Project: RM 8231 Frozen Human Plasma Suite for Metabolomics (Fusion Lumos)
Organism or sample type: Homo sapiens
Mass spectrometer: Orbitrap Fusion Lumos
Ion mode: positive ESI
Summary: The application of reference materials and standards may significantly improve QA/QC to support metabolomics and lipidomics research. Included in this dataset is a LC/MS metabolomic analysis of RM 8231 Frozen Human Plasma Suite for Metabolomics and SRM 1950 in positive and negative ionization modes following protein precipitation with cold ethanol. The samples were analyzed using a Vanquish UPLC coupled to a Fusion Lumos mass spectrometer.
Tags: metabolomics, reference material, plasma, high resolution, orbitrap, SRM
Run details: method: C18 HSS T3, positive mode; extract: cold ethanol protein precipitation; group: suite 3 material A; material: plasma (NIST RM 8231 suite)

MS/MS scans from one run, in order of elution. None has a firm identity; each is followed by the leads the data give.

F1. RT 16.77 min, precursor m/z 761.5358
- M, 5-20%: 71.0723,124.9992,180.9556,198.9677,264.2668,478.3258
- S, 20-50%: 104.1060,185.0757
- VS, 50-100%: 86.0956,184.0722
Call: Fragments with one fitting formula: 104.1060 C5H14NO+, 86.0956 C5H12N+. Possible markers: 104.1060 (choline).

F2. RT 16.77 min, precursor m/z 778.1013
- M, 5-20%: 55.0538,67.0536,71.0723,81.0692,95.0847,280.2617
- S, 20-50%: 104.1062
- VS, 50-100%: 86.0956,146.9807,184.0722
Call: Fragments with one fitting formula: 104.1062 C5H14NO+, 95.0847 C7H11+, 86.0956 C5H12N+, 81.0692 C6H9+, 67.0536 C5H7+, 55.0538 C4H7+. Possible markers: 104.1062 (choline).

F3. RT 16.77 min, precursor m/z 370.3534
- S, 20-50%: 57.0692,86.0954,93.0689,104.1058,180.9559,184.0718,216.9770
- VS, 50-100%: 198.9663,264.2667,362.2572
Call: Fragments with one fitting formula: 104.1058 C5H14NO+, 93.0689 C7H9+, 86.0954 C5H12N+, 57.0692 C4H9+. Possible markers: 104.1058 (choline).

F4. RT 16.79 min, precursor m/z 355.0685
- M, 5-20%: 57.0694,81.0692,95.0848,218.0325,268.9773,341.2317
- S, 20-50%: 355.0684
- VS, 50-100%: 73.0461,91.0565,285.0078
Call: Likely siloxane background ion.

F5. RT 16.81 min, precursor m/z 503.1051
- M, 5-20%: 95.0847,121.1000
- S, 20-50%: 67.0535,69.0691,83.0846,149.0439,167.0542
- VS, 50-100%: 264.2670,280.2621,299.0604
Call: Likely siloxane background ion. This scan alone may not settle the call.

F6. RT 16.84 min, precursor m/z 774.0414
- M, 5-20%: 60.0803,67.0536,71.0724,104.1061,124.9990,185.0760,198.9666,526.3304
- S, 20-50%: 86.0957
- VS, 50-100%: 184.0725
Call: Fragments with one fitting formula: 104.1061 C5H14NO+, 86.0957 C5H12N+, 67.0536 C5H7+, 60.0803 C3H10N+.

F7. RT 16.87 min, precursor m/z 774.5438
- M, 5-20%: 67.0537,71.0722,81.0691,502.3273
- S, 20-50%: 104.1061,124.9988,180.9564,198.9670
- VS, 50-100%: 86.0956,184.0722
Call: Fragments with one fitting formula: 104.1061 C5H14NO+, 86.0956 C5H12N+, 81.0691 C6H9+, 67.0537 C5H7+. Possible markers: 104.1061 (choline).

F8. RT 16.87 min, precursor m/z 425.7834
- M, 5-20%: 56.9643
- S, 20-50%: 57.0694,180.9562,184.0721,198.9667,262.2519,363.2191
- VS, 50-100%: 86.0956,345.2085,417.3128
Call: Fragments with one fitting formula: 86.0956 C5H12N+, 57.0694 C4H9+.
